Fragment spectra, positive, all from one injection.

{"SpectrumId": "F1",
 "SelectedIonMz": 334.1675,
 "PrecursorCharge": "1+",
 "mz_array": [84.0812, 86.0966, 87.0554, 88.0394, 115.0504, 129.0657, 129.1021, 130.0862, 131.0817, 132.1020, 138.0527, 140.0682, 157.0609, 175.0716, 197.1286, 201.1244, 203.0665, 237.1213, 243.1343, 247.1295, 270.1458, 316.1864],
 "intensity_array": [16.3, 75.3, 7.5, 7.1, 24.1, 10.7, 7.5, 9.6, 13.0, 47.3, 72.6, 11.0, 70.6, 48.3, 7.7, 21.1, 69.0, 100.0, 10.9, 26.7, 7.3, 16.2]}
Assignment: Low-mass fragments fit 132.1020 C6H14NO2+, 131.0817 C5H11N2O2+, 129.0657 C5H9N2O2+, 115.0504 C4H7N2O2+, 88.0394 C3H6NO2+, 87.0554 C3H7N2O+, 86.0966 C5H12N+, 84.0812 C5H10N+. Often a marker: 86.0966 (leucine or isoleucine immonium), 84.0812 (lysine or pipecolate immonium); isomers are possible. No confident formula. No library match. Elutes at 0.9 min.

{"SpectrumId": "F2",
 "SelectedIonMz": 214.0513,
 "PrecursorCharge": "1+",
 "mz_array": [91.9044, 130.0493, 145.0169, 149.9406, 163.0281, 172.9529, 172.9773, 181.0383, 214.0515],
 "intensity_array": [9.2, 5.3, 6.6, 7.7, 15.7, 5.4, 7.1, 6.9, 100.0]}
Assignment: The ion is C7H13NNaO3S+. This ion alone may not settle the call. Elutes at 1.2 min.

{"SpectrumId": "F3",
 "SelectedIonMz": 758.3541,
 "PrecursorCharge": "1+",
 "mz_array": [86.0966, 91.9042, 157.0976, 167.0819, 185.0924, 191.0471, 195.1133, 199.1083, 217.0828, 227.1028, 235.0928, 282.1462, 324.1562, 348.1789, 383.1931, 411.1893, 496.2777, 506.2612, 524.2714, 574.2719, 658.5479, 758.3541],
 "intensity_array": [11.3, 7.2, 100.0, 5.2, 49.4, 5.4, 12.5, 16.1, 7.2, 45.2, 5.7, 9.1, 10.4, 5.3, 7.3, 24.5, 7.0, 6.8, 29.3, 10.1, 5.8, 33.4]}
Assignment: Best ion formula, uncertain: C32H52N7O14+. (p = 0.68). Elutes at 1.8 min.
Peak assignments: 86.0966: C5H12N+; 157.0976: C7H13N2O2+; 167.0819: C8H11N2O2+; 185.0924: C8H13N2O3+; 195.1133: C10H15N2O2+; 199.1083: C9H15N2O3+; 227.1028: C10H15N2O4+; 235.0928: C8H15N2O6+; 348.1789: C15H22N7O3+; 574.2719: C24H40N5O11+; 758.3541: precursor

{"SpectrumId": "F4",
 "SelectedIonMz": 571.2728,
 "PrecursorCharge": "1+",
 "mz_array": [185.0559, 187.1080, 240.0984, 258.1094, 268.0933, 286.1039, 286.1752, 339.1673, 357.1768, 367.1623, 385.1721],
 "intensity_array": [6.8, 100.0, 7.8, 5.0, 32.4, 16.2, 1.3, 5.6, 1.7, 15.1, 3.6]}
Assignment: Ion C24H39N6O10+, likely [M+H]+ of C24H38N6O10; structure open. (p = 0.83). Elutes at 1.5 min.
Peak assignments: 185.0559: C7H9N2O4+; 187.1080: C8H15N2O3+; 240.0984: C10H14N3O4+; 258.1094: C10H16N3O5+; 268.0933: C11H14N3O5+; 286.1039: C11H16N3O6+; 339.1673: C15H23N4O5+; 367.1623: C16H23N4O6+

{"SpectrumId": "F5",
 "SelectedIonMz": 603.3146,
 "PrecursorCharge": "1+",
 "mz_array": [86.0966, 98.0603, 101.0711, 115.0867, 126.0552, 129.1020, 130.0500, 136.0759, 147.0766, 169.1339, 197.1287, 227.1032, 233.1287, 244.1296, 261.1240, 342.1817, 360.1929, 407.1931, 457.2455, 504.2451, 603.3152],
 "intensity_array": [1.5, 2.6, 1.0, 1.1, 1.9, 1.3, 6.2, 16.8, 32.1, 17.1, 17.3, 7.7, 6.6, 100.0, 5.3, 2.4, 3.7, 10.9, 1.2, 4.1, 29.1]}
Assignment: [M+H]+ of C29H42N6O8; probably CC(C)C(N)C(=O)N1CCCC1C(=O)NC(Cc1ccc(O)cc1)C(=O)N1CCCC1C(=O)NC(CCC(N)=O)C(=O)O or a near isomer. (p = 0.78). Elutes at 1.8 min.
Ranked candidates for C29H42N6O8 [M+H]+: 0.78 CC(C)C(N)C(=O)N1CCCC1C(=O)NC(Cc1ccc(O)cc1)C(=O)N1CCCC1C(=O)NC(CCC(N)=O)C(=O)O; 0.22 something else
Peak assignments: 130.0500: C5H8NO3+; 136.0759: C8H10NO+; 147.0766: C5H11N2O3+; 169.1339: C9H17N2O+; 197.1287: C10H17N2O2+; 233.1287: C13H17N2O2+; 244.1296: C10H18N3O4+; 261.1240: C14H17N2O3+; 407.1931: C19H27N4O6+; 504.2451: C24H34N5O7+ loss of C5H9NO; 603.3152: precursor

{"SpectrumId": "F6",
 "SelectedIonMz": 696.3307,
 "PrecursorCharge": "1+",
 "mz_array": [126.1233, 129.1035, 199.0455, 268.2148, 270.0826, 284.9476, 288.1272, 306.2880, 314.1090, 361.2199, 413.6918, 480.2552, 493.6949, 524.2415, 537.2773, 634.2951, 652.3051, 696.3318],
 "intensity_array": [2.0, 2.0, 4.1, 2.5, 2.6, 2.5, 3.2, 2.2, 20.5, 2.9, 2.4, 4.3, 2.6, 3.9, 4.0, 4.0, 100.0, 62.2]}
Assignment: No confident formula. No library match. Elutes at 1.8 min.

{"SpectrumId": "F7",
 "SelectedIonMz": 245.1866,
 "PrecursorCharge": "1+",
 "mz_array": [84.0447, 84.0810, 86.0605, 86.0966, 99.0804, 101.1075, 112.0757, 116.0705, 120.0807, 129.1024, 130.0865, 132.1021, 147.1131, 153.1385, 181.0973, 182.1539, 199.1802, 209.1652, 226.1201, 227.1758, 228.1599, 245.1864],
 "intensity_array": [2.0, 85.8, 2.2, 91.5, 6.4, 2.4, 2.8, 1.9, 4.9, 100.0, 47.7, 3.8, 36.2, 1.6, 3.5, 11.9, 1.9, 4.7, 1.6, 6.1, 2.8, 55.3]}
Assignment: [M+H]+ of C12H24N2O3; best candidate, uncertain: 6-amino-2-(hexanoylamino)hexanoic acid, CCCCCC(=O)NC(CCCCN)C(=O)O. Likely class: Carboxylic acids and derivatives. (p = 0.62). Elutes at 1.6 min.
Ranked candidates for C12H24N2O3 [M+H]+: 0.62 6-amino-2-(hexanoylamino)hexanoic acid, CCCCCC(=O)NC(CCCCN)C(=O)O; 0.05 2-amino-6-(hexanoylamino)hexanoic acid, CCCCCC(=O)NCCCCC(N)C(=O)O; 0.33 something else
Peak assignments: 84.0810: C5H10N+; 86.0966: C5H12N+; 99.0804: C6H11O+; 120.0807: C8H10N+; 129.1024: C6H13N2O+; 130.0865: C6H12NO2+; 147.1131: C6H15N2O2+ loss of C6H10O; 182.1539: C11H20NO+ loss of CH5NO2; 209.1652: C12H21N2O+ loss of 2 H2O; 227.1758: C12H23N2O2+ loss of H2O; 245.1864: precursor

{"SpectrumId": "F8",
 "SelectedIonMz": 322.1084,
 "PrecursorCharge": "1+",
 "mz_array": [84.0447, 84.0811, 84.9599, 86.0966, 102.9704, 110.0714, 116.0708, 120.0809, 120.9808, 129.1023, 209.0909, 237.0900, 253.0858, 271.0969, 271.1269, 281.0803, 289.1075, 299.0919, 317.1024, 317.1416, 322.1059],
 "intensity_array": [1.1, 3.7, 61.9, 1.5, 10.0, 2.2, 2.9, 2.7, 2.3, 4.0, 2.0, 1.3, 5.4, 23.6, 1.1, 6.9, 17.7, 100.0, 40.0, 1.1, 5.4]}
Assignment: Reads as calcium adduct ion (CaC13H20N3O4+). (p = 0.53). Elutes at 1.5 min.

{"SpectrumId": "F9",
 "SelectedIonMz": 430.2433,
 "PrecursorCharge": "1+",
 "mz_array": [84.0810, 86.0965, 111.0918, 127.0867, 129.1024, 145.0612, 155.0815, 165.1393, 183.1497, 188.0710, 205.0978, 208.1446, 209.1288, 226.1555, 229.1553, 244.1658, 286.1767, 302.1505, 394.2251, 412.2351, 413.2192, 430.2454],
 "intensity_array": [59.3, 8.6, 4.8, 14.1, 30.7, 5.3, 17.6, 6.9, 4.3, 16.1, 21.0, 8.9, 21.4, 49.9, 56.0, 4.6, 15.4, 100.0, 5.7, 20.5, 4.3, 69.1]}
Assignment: Low-mass fragments fit 165.1393 C10H17N2+, 145.0612 C5H9N2O3+, 129.1024 C6H13N2O+, 127.0867 C6H11N2O+, 86.0965 C5H12N+, 84.0810 C5H10N+. Often a marker: 84.0810 (lysine or pipecolate immonium); isomers are possible. Candidate ion formulas, none certain: C22H32N5O4+, score 0.19. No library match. Elutes at 1.7 min.

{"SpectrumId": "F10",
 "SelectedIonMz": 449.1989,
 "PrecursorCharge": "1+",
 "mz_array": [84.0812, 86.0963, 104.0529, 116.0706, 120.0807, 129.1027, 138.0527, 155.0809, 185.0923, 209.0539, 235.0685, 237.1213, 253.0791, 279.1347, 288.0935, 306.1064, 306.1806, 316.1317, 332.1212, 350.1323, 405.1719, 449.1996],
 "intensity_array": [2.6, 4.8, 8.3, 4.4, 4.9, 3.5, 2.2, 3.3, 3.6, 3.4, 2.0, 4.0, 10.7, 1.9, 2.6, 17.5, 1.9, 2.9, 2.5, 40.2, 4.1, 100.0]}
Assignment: Low-mass fragments fit 129.1027 C6H13N2O+, 120.0807 C8H10N+, 116.0706 C5H10NO2+, 86.0963 C5H12N+, 84.0812 C5H10N+. No confident formula. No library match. Elutes at 1.7 min.

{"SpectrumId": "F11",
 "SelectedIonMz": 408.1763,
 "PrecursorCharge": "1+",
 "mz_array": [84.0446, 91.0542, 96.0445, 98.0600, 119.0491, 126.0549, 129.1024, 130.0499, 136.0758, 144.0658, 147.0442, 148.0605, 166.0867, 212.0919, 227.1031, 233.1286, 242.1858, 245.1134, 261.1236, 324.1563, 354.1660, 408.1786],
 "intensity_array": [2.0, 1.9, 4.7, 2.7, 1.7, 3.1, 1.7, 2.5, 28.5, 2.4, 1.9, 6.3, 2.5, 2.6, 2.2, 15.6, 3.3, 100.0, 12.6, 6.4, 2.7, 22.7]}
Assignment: [M+H]+ of C19H25N3O7; probably Tyr-Pro-Glu, NC(Cc1ccc(O)cc1)C(=O)N1CCCC1C(=O)NC(CCC(=O)O)C(=O)O or a near isomer. (p = 0.76). Elutes at 0.7 min.
Ranked candidates for C19H25N3O7 [M+H]+: 0.76 Tyr-Pro-Glu, NC(Cc1ccc(O)cc1)C(=O)N1CCCC1C(=O)NC(CCC(=O)O)C(=O)O; 0.24 something else
Peak assignments: 96.0445: C5H6NO+; 136.0758: C8H10NO+; 148.0605: C5H10NO4+; 233.1286: C13H17N2O2+; 245.1134: C10H17N2O5+; 261.1236: C14H17N2O3+; 324.1563: C15H22N3O5+ loss of C4H4O2; 408.1786: precursor

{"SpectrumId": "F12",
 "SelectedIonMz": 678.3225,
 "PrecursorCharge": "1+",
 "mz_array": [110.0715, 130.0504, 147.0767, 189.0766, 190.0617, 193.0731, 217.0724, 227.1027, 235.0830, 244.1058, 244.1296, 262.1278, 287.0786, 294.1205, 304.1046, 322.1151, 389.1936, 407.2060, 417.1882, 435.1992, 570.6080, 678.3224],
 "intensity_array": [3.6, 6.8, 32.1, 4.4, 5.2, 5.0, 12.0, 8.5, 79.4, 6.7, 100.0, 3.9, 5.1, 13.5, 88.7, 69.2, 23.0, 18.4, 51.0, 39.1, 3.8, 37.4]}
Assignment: Best ion formula, uncertain: C29H44N9O10+. (p = 0.85). Elutes at 1.4 min.
Peak assignments: 130.0504: C5H8NO3+; 147.0767: C5H11N2O3+; 190.0617: C9H8N3O2+; 193.0731: C8H9N4O2+; 217.0724: C10H9N4O2+; 227.1027: C10H15N2O4+; 235.0830: C10H11N4O3+; 244.1058: C9H10N9+; 678.3224: precursor

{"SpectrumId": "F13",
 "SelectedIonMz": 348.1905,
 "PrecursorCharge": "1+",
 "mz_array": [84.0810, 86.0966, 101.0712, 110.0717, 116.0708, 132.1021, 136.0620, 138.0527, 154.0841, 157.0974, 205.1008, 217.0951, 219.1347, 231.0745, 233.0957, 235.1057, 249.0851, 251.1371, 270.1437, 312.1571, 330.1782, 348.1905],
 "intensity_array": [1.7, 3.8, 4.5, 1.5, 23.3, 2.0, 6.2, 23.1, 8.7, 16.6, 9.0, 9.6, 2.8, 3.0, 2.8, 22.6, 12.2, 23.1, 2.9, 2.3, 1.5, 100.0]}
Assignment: Ion C16H27N3NaO4+, likely [M+Na]+ of C16H27N3O4; structure open. This ion alone may not settle the call. (p = 0.88). Elutes at 1.6 min.
Peak assignments: 84.0810: C5H10N+; 86.0966: C5H12N+; 101.0712: C4H9N2O+; 110.0717: C5H8N3+; 116.0708: C5H10NO2+; 132.1021: C6H14NO2+; 138.0527: C5H9NNaO2+; 154.0841: C6H13NNaO2+; 157.0974: C7H13N2O2+; 217.0951: C10H14N2NaO2+; 231.0745: C10H12N2NaO3+; 235.1057: C10H16N2NaO3+; 249.0851: C10H14N2NaO4+ loss of C6H13N; 251.1371: C11H20N2NaO3+ loss of C5H7NO; 270.1437: C10H21N3NaO4+ loss of C6H6; 330.1782: C16H25N3NaO3+ loss of H2O; 348.1905: precursor

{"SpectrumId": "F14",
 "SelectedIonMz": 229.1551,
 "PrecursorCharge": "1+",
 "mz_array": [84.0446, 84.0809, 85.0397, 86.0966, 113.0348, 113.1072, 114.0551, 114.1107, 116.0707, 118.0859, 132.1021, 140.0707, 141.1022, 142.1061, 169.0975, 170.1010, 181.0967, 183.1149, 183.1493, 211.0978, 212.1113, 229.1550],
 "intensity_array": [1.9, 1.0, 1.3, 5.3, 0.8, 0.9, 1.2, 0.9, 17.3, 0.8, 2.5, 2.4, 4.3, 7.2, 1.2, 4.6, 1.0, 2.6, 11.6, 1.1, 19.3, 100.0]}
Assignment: The ion is C11H21N2O3+. Likely class: Carboxylic acids and derivatives. Possibly formed in the source. (p = 1.00). Elutes at 0.7 min.
Peak assignments: 84.0446: C4H6NO+; 84.0809: C5H10N+; 85.0397: C3H5N2O+; 86.0966: C5H12N+; 113.0348: C4H5N2O2+; 113.1072: C6H13N2+; 114.0551: C5H8NO2+; 116.0707: C5H10NO2+; 118.0859: C5H12NO2+; 132.1021: C6H14NO2+ loss of C5H7NO; 140.0707: C7H10NO2+ loss of C4H11NO; 141.1022: C7H13N2O+ loss of C4H8O2; 169.0975: C8H13N2O2+ loss of C3H8O; 181.0967: C9H13N2O2+ loss of C2H8O; 183.1493: C10H19N2O+ loss of CH2O2; 229.1550: precursor

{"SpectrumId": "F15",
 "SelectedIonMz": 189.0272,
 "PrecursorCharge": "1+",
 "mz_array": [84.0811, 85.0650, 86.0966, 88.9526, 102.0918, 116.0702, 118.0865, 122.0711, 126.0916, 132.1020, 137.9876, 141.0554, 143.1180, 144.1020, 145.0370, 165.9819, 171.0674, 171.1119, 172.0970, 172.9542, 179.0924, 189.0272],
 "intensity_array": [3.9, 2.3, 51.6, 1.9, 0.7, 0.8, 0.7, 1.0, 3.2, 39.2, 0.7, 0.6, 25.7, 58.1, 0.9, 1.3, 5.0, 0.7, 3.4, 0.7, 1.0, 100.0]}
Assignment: The ion is C7H6N2NaO3+. This ion alone may not settle the call. Much of the strong signal is not assigned to this ion. Elutes at 0.8 min.

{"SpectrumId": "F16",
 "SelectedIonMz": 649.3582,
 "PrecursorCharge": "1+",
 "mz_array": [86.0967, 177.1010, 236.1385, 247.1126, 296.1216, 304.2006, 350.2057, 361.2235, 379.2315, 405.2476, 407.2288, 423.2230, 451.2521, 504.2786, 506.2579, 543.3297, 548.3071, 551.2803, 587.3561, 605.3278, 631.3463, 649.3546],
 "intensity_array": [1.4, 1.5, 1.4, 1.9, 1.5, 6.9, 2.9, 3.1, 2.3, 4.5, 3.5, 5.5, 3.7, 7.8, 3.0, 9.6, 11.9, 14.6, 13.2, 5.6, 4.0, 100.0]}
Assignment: Mass differences fit H2O to 631.3463. Low-mass fragments fit 86.0967 C5H12N+. No confident formula. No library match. Elutes at 1.9 min.

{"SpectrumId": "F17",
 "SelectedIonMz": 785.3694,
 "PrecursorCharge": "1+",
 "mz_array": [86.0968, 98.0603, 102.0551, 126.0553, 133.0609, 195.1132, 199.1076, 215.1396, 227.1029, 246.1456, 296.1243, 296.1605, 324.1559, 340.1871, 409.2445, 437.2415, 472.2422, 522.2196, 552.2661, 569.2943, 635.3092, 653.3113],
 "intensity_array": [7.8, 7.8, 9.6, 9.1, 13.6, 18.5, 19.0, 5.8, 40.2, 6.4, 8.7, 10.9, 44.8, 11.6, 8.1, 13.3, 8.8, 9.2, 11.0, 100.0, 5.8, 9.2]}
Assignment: Ion C33H53N8O14+, likely [M+H]+ of C33H52N8O14; structure open. (p = 0.81). Elutes at 1.8 min.
Peak assignments: 86.0968: C5H12N+; 98.0603: C5H8NO+; 102.0551: C4H8NO2+; 126.0553: C6H8NO2+; 133.0609: C4H9N2O3+; 195.1132: C10H15N2O2+; 199.1076: C9H15N2O3+; 215.1396: C10H19N2O3+; 227.1029: C10H15N2O4+; 296.1605: C14H22N3O4+; 653.3113: C24H45N8O13+

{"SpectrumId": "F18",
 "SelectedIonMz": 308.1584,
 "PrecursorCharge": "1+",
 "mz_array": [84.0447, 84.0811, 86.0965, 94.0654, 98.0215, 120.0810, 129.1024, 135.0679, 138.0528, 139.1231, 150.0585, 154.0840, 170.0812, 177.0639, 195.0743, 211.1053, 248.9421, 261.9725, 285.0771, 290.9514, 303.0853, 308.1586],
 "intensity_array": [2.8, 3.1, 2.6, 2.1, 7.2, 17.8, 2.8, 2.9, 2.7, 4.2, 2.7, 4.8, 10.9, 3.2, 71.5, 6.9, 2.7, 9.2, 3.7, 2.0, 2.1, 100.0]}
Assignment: Ion C13H23N3NaO4+, likely [M+Na]+ of C13H23N3O4; structure open. (p = 0.85). Elutes at 1.1 min.
Peak assignments: 84.0811: C5H10N+; 98.0215: C2H5NNaO2+; 120.0810: C8H10N+; 139.1231: C8H15N2+; 154.0840: C6H13NNaO2+; 170.0812: C8H12NO3+; 177.0639: C7H10N2NaO2+; 195.0743: C7H12N2NaO3+; 211.1053: C8H16N2NaO3+ loss of C5H7NO; 308.1586: precursor

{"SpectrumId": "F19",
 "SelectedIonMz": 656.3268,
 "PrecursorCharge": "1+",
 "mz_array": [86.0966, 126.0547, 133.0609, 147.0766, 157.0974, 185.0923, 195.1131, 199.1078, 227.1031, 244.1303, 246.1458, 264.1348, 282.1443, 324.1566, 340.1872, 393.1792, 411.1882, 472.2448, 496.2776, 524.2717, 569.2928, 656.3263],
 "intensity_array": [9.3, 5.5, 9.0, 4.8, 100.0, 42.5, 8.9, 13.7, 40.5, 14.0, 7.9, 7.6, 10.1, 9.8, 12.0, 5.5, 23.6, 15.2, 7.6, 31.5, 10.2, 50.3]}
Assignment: Ion C28H46N7O11+, likely [M+H]+ of C28H45N7O11; structure open. A better scan would help confirm this. (p = 0.86). Elutes at 1.6 min.
Ranked candidates for C28H45N7O11 [M+H]+: 0.23 CCC(C)C(NC(=O)C(CCC(=O)O)NC(=O)C1CCCN1C(=O)C1CCCN1C(=O)C(N)CO)C(=O)NC(CC(N)=O)C(=O)O; 0.77 something else
Peak assignments: 86.0966: C5H12N+; 126.0547: C6H8NO2+; 133.0609: C4H9N2O3+; 147.0766: C5H11N2O3+; 157.0974: C7H13N2O2+; 185.0923: C8H13N2O3+; 195.1131: C10H15N2O2+; 199.1078: C9H15N2O3+; 264.1348: C13H18N3O3+; 282.1443: C13H20N3O4+; 472.2448: C25H34N3O6+; 524.2717: C24H38N5O8+; 569.2928: C25H41N6O9+ loss of C3H5NO2; 656.3263: precursor

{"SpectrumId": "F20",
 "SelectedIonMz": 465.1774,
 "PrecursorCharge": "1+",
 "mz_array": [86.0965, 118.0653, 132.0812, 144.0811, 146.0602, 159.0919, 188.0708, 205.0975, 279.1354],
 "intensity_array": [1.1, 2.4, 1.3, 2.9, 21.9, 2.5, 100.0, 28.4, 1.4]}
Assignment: Best ion formula, uncertain: C21H29N4O6S+. (p = 0.61). Elutes at 1.2 min.
Ranked candidates for C21H28N4O6S [M+H]+: 0.15 CSCCC(NC(=O)C(N)CCC(=O)O)C(=O)NC(Cc1c[nH]c2ccccc12)C(=O)O; 0.10 CSCCC(N)C(=O)NC(CCC(=O)O)C(=O)NC(Cc1c[nH]c2ccccc12)C(=O)O; 0.75 something else
Peak assignments: 146.0602: C9H8NO+; 188.0708: C11H10NO2+; 205.0975: C11H13N2O2+

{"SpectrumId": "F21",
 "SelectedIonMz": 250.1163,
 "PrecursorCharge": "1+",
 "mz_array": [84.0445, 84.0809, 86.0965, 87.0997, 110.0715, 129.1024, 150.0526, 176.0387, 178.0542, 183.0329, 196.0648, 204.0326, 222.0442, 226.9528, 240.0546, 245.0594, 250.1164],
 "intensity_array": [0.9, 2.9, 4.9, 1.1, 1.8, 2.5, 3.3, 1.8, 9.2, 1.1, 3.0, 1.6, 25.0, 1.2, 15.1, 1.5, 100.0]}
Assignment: The ion is C10H17N3NaO3+. This ion alone may not settle the call. Elutes at 0.7 min.

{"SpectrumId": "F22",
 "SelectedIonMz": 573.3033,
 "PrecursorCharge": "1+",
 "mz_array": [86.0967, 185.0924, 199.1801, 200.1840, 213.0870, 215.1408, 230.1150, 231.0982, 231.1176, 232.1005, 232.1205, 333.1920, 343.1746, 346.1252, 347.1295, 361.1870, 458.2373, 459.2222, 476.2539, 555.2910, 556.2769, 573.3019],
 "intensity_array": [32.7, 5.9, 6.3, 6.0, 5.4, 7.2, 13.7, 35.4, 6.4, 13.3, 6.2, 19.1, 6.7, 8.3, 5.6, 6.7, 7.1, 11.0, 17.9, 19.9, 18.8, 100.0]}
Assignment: Mass differences fit NH3 to 556.2769, H2O to 555.2910. Candidate ion formulas, none certain: C27H45N2O11+, score 0.60. If C27H45N2O11+: fragment formulas: 556.2769 C27H42NO11+, 555.2910 C27H43N2O10+, 459.2222 C22H35O10+, 458.2373 C22H36NO9+, 361.1870 C17H29O8+, 347.1295 C10H23N2O11+, 343.1746 C17H27O7+, 333.1920 C16H29O7+, 231.0982 C9H15N2O5+, 213.0870 C9H13N2O4+, 199.1801 C11H23N2O+, 185.0924 C8H13N2O3+, 86.0967 C5H12N+. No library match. Elutes at 1.7 min.

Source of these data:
Organism: Bacillus subtilis
Acquired on: Q Exactive
Preparation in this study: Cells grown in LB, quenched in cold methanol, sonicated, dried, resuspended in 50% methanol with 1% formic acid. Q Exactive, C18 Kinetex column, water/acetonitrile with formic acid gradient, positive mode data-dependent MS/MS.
Data set: Bacillus-Fungus interaction IV
Tags: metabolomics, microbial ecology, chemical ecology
